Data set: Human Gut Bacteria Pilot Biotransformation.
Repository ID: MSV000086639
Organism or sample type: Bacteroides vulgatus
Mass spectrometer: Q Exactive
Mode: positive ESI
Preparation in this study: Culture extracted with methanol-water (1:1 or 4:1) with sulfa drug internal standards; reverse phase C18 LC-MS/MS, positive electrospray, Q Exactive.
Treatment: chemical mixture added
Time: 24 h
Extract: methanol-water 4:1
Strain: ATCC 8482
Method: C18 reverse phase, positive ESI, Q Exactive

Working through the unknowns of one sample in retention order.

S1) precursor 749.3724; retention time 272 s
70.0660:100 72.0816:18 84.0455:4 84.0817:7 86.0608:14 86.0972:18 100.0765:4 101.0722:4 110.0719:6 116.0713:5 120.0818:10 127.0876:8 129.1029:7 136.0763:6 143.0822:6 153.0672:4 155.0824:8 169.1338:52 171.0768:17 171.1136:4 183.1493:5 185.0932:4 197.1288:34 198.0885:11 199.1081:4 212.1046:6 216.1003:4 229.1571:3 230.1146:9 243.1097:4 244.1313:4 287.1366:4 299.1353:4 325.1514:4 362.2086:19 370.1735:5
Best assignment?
Low-mass fragments fit 171.0768 C7H11N2O3+, 169.1338 C9H17N2O+, 155.0824 C7H11N2O2+, 143.0822 C6H11N2O2+, 136.0763 C8H10NO+, 129.1029 C6H13N2O+, 127.0876 C6H11N2O+, 120.0818 C8H10N+, 116.0713 C5H10NO2+, 110.0719 C5H8N3+, 86.0972 C5H12N+, 86.0608 C4H8NO+, 84.0817 C5H10N+, 72.0816 C4H10N+. Commonly read as 86.0972 (leucine or isoleucine immonium), though other structures fit.

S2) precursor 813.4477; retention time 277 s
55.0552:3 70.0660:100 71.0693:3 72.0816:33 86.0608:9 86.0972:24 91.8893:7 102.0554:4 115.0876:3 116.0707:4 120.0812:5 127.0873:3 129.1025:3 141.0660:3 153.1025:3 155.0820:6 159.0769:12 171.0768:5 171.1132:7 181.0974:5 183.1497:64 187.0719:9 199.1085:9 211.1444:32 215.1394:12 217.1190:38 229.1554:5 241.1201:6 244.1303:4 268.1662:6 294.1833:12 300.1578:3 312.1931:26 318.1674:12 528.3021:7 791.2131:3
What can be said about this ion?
Low-mass fragments fit 171.1132 C8H15N2O2+, 171.0768 C7H11N2O3+, 159.0769 C6H11N2O3+, 155.0820 C7H11N2O2+, 86.0972 C5H12N+, 86.0608 C4H8NO+, 72.0816 C4H10N+. Commonly read as 86.0972 (leucine or isoleucine immonium), though other structures fit.

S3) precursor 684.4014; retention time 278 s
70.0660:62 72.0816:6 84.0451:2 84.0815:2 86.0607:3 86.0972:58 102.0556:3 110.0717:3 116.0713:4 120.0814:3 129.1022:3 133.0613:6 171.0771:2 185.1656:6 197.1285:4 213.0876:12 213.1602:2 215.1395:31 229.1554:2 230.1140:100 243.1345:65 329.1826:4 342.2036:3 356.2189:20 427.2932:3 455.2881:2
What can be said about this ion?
Low-mass fragments fit 86.0972 C5H12N+, 72.0816 C4H10N+. Commonly read as 86.0972 (leucine or isoleucine immonium), though other structures fit.

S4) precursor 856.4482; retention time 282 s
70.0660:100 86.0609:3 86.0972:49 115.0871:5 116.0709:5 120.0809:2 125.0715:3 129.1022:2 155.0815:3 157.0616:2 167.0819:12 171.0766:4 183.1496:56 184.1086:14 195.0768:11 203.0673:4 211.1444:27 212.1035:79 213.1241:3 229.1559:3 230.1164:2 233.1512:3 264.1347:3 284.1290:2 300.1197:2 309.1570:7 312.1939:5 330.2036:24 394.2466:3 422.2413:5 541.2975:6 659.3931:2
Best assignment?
Tentative composition C37H62N9O14+. (p = 0.89).
Fragment ions: 212.1035 C9H14N3O3+; 211.1444 C11H19N2O2+; 195.0768 C9H11N2O3+; 184.1086 C8H14N3O2+; 183.1496 C10H19N2O+; 171.0766 C7H11N2O3+; 167.0819 C8H11N2O2+; 116.0709 C5H10NO2+; 115.0871 C5H11N2O+; 86.0972 C5H12N+; 70.0660 C4H8N+

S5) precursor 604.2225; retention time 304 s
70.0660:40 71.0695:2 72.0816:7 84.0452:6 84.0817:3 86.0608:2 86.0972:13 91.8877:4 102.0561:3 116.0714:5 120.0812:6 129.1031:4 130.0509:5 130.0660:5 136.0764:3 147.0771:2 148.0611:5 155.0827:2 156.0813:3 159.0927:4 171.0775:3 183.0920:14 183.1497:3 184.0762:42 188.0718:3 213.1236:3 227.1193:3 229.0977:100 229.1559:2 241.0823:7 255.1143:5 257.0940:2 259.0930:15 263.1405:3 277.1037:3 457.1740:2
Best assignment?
Low-mass fragments fit 148.0611 C5H10NO4+, 130.0660 C9H8N+, 120.0812 C8H10N+, 86.0972 C5H12N+, 84.0452 C4H6NO+, 72.0816 C4H10N+, 70.0660 C4H8N+. Commonly read as 70.0660 (proline immonium), though other structures fit.

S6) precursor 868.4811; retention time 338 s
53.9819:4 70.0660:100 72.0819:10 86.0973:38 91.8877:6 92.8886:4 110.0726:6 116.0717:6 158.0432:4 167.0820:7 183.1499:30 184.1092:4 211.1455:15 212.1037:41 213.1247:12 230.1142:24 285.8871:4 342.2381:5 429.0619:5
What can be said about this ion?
Low-mass fragments fit 167.0820 C8H11N2O2+, 86.0973 C5H12N+. Commonly read as 86.0973 (leucine or isoleucine immonium), though other structures fit.

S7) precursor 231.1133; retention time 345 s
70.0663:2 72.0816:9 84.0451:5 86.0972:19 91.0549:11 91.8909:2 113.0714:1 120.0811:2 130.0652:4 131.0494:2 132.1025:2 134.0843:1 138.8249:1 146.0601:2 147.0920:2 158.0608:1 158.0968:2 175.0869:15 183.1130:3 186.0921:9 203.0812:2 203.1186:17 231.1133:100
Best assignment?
Ion formula C13H15N2O2+; adduct and structure open. (p = 0.99).
Candidates, with the chance of each: 3-benzyl-6-(2-hydroxyethyl)piperazine-2,5-dione, O=C1NC(Cc2ccccc2)C(=O)NC1CCO as [M+H-H2O]+ 0.12; O=C1NC2CCC(=O)N2C1Cc1ccccc1 as [M+H]+ 0.06; none of these 0.82
Fragment ions: 231.1133 C13H15N2O2+ (precursor); 203.1186 C12H15N2O+; 203.0812 C11H11N2O2+; 186.0921 C12H12NO+; 175.0869 C10H11N2O+; 158.0968 C11H12N+; 158.0608 C10H8NO+; 147.0920 C9H11N2+; 146.0601 C9H8NO+; 131.0494 C9H7O+; 130.0652 C9H8N+; 120.0811 C8H10N+; 113.0714 C5H9N2O+; 91.0549 C7H7+; 84.0451 C4H6NO+; 72.0816 C4H10N+; 70.0663 C4H8N+

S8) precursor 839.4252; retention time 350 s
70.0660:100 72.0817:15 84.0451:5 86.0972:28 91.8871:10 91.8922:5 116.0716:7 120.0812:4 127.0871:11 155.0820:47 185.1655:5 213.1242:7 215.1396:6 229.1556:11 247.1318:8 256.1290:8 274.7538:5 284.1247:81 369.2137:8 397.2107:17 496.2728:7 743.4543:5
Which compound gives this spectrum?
Low-mass fragments fit 155.0820 C7H11N2O2+, 127.0871 C6H11N2O+, 86.0972 C5H12N+, 84.0451 C4H6NO+. Commonly read as 86.0972 (leucine or isoleucine immonium), though other structures fit.

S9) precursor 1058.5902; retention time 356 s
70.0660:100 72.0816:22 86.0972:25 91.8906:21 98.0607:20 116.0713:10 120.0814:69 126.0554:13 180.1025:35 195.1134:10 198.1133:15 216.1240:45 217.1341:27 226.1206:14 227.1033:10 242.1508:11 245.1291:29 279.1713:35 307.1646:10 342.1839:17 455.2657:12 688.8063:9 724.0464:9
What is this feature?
Low-mass fragments fit 126.0554 C6H8NO2+, 120.0814 C8H10N+, 116.0713 C5H10NO2+, 98.0607 C5H8NO+, 86.0972 C5H12N+, 72.0816 C4H10N+. Commonly read as 120.0814 (phenylalanine immonium), 86.0972 (leucine or isoleucine immonium), though other structures fit.

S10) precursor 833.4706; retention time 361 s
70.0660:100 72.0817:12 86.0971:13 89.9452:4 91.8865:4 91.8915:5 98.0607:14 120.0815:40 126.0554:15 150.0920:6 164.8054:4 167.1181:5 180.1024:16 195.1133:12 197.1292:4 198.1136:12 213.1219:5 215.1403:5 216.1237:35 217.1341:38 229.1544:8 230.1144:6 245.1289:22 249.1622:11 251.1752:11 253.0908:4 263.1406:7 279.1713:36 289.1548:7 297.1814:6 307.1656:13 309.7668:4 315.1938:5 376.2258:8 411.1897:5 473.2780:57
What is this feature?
Low-mass fragments fit 167.1181 C9H15N2O+, 150.0920 C9H12NO+, 126.0554 C6H8NO2+, 120.0815 C8H10N+, 98.0607 C5H8NO+, 86.0971 C5H12N+. Commonly read as 120.0815 (phenylalanine immonium), though other structures fit.

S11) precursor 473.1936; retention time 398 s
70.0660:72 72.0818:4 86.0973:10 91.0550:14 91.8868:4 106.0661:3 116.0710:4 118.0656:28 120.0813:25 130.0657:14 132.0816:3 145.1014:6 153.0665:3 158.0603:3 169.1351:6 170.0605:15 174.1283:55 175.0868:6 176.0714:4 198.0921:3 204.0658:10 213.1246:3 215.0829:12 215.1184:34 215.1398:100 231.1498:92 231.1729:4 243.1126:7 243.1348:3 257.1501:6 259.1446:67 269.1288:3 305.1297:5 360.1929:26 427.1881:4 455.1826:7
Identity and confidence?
Tentative composition C24H29N2O8+. (p = 0.55).
Fragment ions: 455.1826 C24H27N2O7+; 305.1297 C19H17N2O2+; 259.1446 C15H19N2O2+; 257.1501 C12H21N2O4+; 243.1126 C14H15N2O2+; 231.1498 C14H19N2O+; 215.1398 C10H19N2O3+; 215.1184 C13H15N2O+; 215.0829 C12H11N2O2+; 204.0658 C11H10NO3+; 175.0868 C10H11N2O+; 174.1283 C12H16N+; 170.0605 C11H8NO+; 169.1351 C9H17N2O+; 145.1014 C11H13+; 130.0657 C9H8N+; 120.0813 C8H10N+; 118.0656 C8H8N+; 91.0550 C7H7+; 86.0973 C5H12N+; 72.0818 C4H10N+; 70.0660 C4H8N+

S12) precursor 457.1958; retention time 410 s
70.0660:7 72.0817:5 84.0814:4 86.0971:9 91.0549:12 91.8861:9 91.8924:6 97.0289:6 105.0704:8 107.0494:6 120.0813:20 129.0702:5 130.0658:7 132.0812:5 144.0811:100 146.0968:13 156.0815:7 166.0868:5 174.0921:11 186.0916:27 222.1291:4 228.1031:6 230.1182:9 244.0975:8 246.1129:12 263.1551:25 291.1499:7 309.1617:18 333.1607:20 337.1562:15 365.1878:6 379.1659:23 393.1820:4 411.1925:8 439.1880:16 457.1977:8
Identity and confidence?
Ion C24H29N2O7+, likely [M+H]+ of C24H28N2O7; structure open. (p = 0.79).
Fragment ions: 457.1977 C24H29N2O7+ (precursor); 439.1880 C24H27N2O6+; 411.1925 C23H27N2O5+; 393.1820 C23H25N2O4+; 379.1659 C22H23N2O4+; 365.1878 C22H25N2O3+; 337.1562 C20H21N2O3+; 333.1607 C21H21N2O2+; 309.1617 C19H21N2O2+; 291.1499 C19H19N2O+; 263.1551 C18H19N2+; 246.1129 C14H16NO3+; 244.0975 C14H14NO3+; 230.1182 C14H16NO2+; 228.1031 C14H14NO2+; 222.1291 C16H16N+; 186.0916 C12H12NO+; 174.0921 C11H12NO+; 166.0868 C9H12NO2+; 156.0815 C11H10N+; 146.0968 C10H12N+; 144.0811 C10H10N+; 132.0812 C9H10N+; 130.0658 C9H8N+; 129.0702 C10H9+; 120.0813 C8H10N+; 107.0494 C7H7O+; 105.0704 C8H9+; 97.0289 C5H5O2+; 91.0549 C7H7+; 86.0971 C5H12N+; 84.0814 C5H10N+; 72.0817 C4H10N+; 70.0660 C4H8N+

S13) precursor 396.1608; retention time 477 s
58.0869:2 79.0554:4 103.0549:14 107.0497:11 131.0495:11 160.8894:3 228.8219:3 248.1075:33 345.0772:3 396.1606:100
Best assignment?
Formula candidates: C26H22NO3+, score 0.62. Assuming C26H22NO3+: fragments: 248.1075 C17H14NO+, 131.0495 C9H7O+, 107.0497 C7H7O+, 103.0549 C8H7+, 79.0554 C6H7+.

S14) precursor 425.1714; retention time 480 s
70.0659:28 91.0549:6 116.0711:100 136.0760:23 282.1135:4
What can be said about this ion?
Tentative composition C23H25N2O6+. (p = 0.82).
Fragment ions: 136.0760 C8H10NO+; 116.0711 C5H10NO2+; 91.0549 C7H7+; 70.0659 C4H8N+

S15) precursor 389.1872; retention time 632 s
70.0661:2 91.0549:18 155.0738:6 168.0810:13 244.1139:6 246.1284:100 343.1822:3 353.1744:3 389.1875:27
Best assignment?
Ion C24H25N2O3+, likely [M+H]+ of C24H24N2O3; structure open. (p = 0.78).
Fragment ions: 389.1875 C24H25N2O3+ (precursor); 246.1284 C18H16N+; 168.0810 C12H10N+; 91.0549 C7H7+
